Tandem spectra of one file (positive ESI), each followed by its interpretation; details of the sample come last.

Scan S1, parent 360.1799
> 105.0338 83 "C7H5O+"
> 106.0385 6
> 141.1151 6
> 163.0752 100 "C10H11O2+ (loss of C10H15NO3)"
> 164.0790 12
Interpretation: Tentatively Di(propylene glycol) dibenzoate, CC(COCC(C)OC(=O)c1ccccc1)OC(=O)c1ccccc1 (C20H22O5, [M+NH4]+). Class: Benzene and substituted derivatives. Observed at 0.0 min.
Possible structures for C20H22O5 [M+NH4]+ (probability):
Di(propylene glycol) dibenzoate, CC(COCC(C)OC(=O)c1ccccc1)OC(=O)c1ccccc1, p=0.63
2-(2-benzoyloxypropoxy)propyl benzoate, CC(COC(=O)c1ccccc1)OCC(C)OC(=O)c1ccccc1, p=0.14
2-(1-benzoyloxypropan-2-yloxy)propyl benzoate, CC(COC(=O)c1ccccc1)OC(C)COC(=O)c1ccccc1, p=0.06
3-(3-benzoyloxypropoxy)propyl benzoate, O=C(OCCCOCCCOC(=O)c1ccccc1)c1ccccc1, p=0.04
not listed, p=0.13

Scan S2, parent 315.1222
> 105.0338 25 "C7H5O+ benzoyl"
> 141.1152 7
> 149.0596 100 "C9H9O2+ (piece *CCOC(=O)c1ccccc1)"
> 150.0629 13
Interpretation: Likely Diethylene glycol dibenzoate, O=C(OCCOCCOC(=O)c1ccccc1)c1ccccc1 (C18H18O5, [M+H]+). Observed at 0.0 min.
Possible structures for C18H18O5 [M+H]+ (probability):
Diethylene glycol dibenzoate, O=C(OCCOCCOC(=O)c1ccccc1)c1ccccc1, p=0.84
not listed, p=0.16

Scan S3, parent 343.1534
> 91.9695 4
> 105.0338 97 "C7H5O+"
> 141.1152 27
> 162.9072 5
> 163.0751 100 "C10H11O2+ (loss of C10H12O3)"
> 164.0804 7
> 182.8983 4
> 216.0467 5
Interpretation: Tentatively Di(propylene glycol) dibenzoate, CC(COCC(C)OC(=O)c1ccccc1)OC(=O)c1ccccc1 (C20H22O5, [M+H]+). Class: Benzene and substituted derivatives. Observed at 0.2 min.
Possible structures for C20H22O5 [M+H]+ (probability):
Di(propylene glycol) dibenzoate, CC(COCC(C)OC(=O)c1ccccc1)OC(=O)c1ccccc1, p=0.59
2-(2-benzoyloxypropoxy)propyl benzoate, CC(COC(=O)c1ccccc1)OCC(C)OC(=O)c1ccccc1, p=0.11
3-(3-benzoyloxypropoxy)propyl benzoate, O=C(OCCCOCCCOC(=O)c1ccccc1)c1ccccc1, p=0.10
2-(1-benzoyloxypropan-2-yloxy)propyl benzoate, CC(COC(=O)c1ccccc1)OC(C)COC(=O)c1ccccc1, p=0.09
not listed, p=0.11

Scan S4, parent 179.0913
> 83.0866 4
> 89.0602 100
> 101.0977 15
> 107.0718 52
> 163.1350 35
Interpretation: C7H15O5+; most likely C7H14O5 as [M+H]+. No structure assigned. Much of the strong signal is not assigned to this ion. Observed at 0.2 min.

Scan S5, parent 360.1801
> 105.0338 88 "C7H5O+"
> 106.0380 4
> 141.1136 22
> 163.0753 100 "C10H11O2+ (loss of C10H15NO3)"
> 164.0809 13
Interpretation: Tentatively Di(propylene glycol) dibenzoate, CC(COCC(C)OC(=O)c1ccccc1)OC(=O)c1ccccc1 (C20H22O5, [M+NH4]+). Class: Benzene and substituted derivatives. Observed at 0.4 min.
Possible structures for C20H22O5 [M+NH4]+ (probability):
Di(propylene glycol) dibenzoate, CC(COCC(C)OC(=O)c1ccccc1)OC(=O)c1ccccc1, p=0.62
2-(2-benzoyloxypropoxy)propyl benzoate, CC(COC(=O)c1ccccc1)OCC(C)OC(=O)c1ccccc1, p=0.14
2-(1-benzoyloxypropan-2-yloxy)propyl benzoate, CC(COC(=O)c1ccccc1)OC(C)COC(=O)c1ccccc1, p=0.06
3-(3-benzoyloxypropoxy)propyl benzoate, O=C(OCCCOCCCOC(=O)c1ccccc1)c1ccccc1, p=0.04
not listed, p=0.14

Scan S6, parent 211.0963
> 87.0451 8 "C4H7O2+ (loss of C7H8O2)"
> 89.0601 52 "C4H9O2+ (loss of C7H6O2)"
> 105.0338 66 "C7H5O+ (loss of C4H10O3)"
> 106.0379 4
> 107.0714 3
> 133.0876 21
> 149.0596 100 "C9H9O2+ (loss of C2H6O2)"
> 150.0647 10
> 195.1227 37
Interpretation: Tentatively 2-(2-Hydroxyethoxy)ethyl benzoate, O=C(OCCOCCO)c1ccccc1 (C11H14O4, [M+H]+). Class: Benzene and substituted derivatives. Observed at 0.5 min.
Possible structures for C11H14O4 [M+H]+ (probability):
2-(2-Hydroxyethoxy)ethyl benzoate, O=C(OCCOCCO)c1ccccc1, p=0.63
not listed, p=0.37

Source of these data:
Acquired on: Orbitrap (Q-Exactive)
Study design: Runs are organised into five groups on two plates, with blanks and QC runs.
Run details: run type: blank
Accession: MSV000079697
